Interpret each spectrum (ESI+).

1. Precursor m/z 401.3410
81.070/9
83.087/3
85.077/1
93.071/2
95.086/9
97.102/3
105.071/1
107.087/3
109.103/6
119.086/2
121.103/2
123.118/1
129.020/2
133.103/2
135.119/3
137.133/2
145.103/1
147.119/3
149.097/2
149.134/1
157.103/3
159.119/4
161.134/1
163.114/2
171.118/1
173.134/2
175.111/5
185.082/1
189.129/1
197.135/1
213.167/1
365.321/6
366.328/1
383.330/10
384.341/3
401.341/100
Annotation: Neutral losses: 2 H2O to 365.321. Formula candidates: C27H45O2+ (score 0.94, explains 35%). If C27H45O2+: main product ions: 383.330 C27H43O+, 95.086 C7H11+, 81.070 C6H9+. tR 6.2 min.

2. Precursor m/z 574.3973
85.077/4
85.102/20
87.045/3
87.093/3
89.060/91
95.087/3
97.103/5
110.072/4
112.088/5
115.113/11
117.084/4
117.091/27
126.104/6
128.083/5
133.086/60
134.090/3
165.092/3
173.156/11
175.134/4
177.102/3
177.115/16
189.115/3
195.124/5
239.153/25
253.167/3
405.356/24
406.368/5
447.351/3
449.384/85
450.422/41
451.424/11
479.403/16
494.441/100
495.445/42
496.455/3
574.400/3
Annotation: Neutral losses: SO3 to 494.441. By mass alone: 133.086 C6H13O3+, 117.091 C6H13O2+, 89.060 C4H9O2+. tR 6.3 min.

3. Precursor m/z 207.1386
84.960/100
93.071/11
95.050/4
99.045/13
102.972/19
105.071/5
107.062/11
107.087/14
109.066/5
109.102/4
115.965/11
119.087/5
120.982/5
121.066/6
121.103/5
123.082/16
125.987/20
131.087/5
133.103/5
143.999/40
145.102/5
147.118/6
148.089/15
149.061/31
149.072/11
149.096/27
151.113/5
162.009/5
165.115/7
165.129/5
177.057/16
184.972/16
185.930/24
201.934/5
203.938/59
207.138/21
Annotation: Best ion formula, uncertain: C13H19O2+. The call may need more than this one scan. Some main peaks are unassigned, so the spectrum may be mixed. tR 8.1 min.

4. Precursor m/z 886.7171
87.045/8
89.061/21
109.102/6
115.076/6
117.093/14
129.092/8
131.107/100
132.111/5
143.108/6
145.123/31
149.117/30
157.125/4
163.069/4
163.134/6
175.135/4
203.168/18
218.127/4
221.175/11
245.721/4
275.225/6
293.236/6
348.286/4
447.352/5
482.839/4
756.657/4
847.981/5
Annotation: C47H100NO13+; most likely C47H96O13 as [M+NH4]+. No structure assigned. Class: Organooxygen compounds. A better scan would help confirm this. tR 6.8 min.

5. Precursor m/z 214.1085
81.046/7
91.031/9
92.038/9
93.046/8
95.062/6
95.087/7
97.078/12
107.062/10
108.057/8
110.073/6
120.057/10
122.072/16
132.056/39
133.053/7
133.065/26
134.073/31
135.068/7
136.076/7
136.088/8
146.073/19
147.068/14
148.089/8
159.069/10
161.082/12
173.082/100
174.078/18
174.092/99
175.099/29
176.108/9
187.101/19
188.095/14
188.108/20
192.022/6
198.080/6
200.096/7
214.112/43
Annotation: The ion is C11H12N5+. A better scan would help confirm this. tR 7.0 min.

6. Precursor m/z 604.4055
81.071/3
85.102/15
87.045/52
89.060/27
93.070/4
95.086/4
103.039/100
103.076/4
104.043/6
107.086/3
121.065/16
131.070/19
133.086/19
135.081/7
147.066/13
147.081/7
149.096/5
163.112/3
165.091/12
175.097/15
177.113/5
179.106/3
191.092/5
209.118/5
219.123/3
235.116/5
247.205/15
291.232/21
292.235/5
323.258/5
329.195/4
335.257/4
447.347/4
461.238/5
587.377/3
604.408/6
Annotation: Tentatively CCCCCCCCCc1ccc(OCCOCCOCCOCCOCCOCCOCCOCC(=O)O)cc1 or a related isomer (C31H54O10, [M+NH4]+). Class: Phenol ethers. tR 5.4 min.
Candidates for C31H54O10 [M+NH4]+, with the chance of each: CCCCCCCCCc1ccc(OCCOCCOCCOCCOCCOCCOCCOCC(=O)O)cc1 (0.39); CCC(C)CCC(CC)c1ccc(OCCOCCOCCOCCOCCOCCOCCOCC(=O)O)cc1 (0.05); CCCCCCC(C)(C)c1ccc(OCCOCCOCCOCCOCCOCCOCCOCC(=O)O)cc1 (in silico) (0.03); something else (0.53)

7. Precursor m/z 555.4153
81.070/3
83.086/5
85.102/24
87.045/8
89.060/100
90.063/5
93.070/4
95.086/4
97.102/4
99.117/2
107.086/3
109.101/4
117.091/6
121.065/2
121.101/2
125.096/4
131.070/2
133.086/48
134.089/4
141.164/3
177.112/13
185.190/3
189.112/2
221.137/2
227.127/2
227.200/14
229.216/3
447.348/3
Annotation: By mass alone: 89.060 C4H9O2+, 87.045 C4H7O2+, 85.102 C6H13+. tR 5.2 min.

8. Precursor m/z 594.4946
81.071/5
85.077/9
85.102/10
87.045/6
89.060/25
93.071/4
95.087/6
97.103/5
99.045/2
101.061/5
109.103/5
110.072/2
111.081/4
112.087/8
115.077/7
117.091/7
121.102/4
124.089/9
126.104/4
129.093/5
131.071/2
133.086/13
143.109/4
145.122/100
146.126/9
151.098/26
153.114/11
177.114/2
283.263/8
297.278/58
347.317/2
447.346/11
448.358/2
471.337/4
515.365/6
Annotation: Best ion formula, uncertain: C32H68NO8+. Another ion of the same compound would help confirm this. tR 5.9 min.

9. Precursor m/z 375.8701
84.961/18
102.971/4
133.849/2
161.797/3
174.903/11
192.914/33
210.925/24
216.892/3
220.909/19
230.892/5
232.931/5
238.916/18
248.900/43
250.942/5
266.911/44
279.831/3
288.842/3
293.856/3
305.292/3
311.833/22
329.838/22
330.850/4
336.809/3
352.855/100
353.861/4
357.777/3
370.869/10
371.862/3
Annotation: Likely inorganic or metal-containing ion. tR 7.9 min.

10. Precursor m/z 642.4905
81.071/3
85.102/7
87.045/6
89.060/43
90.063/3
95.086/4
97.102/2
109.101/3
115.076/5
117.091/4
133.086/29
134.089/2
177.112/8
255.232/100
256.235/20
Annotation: By mass alone: 89.060 C4H9O2+, 87.045 C4H7O2+, 85.102 C6H13+. Formula candidates: C36H68NO8+ (score 0.22, explains 84%). tR 5.6 min.

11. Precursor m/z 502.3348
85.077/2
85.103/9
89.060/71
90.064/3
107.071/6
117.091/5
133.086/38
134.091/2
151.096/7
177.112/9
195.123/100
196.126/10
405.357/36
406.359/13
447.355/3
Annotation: Best ion formula, uncertain: C22H44N7O6+. The call may need more than this one scan. tR 6.2 min.

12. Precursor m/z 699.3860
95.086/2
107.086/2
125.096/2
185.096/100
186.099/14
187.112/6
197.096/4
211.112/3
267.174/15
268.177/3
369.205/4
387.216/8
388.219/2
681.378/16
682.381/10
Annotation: Neutral losses: H2O to 681.378. Formula candidates: C38H55N2O10+ (score 0.26, explains 97%). tR 5.2 min.

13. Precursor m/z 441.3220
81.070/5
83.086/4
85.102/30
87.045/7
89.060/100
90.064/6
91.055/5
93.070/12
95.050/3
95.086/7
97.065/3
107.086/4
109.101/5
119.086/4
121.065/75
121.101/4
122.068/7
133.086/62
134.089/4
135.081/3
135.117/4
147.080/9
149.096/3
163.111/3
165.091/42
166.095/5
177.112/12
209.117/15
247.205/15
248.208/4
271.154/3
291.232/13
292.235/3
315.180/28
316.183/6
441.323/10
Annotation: Fragment formulas: 315.180 C16H27O6+, 165.091 C10H13O2+, 121.065 C8H9O+, 85.102 C6H13+. Tentatively CCCCCCCCCc1ccc(OCCOCCOCCOCCOCCO)cc1 or a related isomer (C25H44O6, [M+H]+). Class: Benzene and substituted derivatives. tR 5.5 min.
Candidates for C25H44O6 [M+H]+, with the chance of each: CCCCCCC(C)(C)c1ccc(OCCOCCOCCOCCOCCO)cc1 (0.23); CCCCCCCCCc1ccc(OCCOCCOCCOCCOCCO)cc1 (0.22); something else (0.55)

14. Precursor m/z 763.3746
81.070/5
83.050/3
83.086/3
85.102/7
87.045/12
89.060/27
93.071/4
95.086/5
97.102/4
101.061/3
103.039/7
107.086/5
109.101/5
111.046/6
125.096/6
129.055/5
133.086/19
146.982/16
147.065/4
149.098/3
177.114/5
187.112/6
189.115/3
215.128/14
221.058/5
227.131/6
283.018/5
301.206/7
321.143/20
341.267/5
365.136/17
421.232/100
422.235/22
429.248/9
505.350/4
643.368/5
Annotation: By mass alone: 89.060 C4H9O2+, 87.045 C4H7O2+, 85.102 C6H13+. tR 5.4 min.

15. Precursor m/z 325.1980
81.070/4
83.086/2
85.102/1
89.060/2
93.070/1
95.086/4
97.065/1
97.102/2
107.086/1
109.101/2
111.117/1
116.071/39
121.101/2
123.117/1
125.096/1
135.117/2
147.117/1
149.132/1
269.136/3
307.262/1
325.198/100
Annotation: Best ion formula, uncertain: C16H30NaO5+. Another ion of the same compound would help confirm this. tR 5.6 min.

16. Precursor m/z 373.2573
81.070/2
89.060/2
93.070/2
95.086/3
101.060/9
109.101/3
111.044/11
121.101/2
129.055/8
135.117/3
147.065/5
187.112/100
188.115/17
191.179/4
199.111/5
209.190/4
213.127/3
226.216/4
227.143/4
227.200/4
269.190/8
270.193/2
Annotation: C20H37O6+; most likely C20H36O6 as [M+H]+. No structure assigned. A better scan would help confirm this. tR 5.2 min.

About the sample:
Source given for the study: environmental samples
MS platform: Q-Exactive
Preparation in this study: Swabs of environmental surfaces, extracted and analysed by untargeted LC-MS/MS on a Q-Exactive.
Setting: human habitat
Material: environmental swab
Dataset: MS Human Habitat Group 2
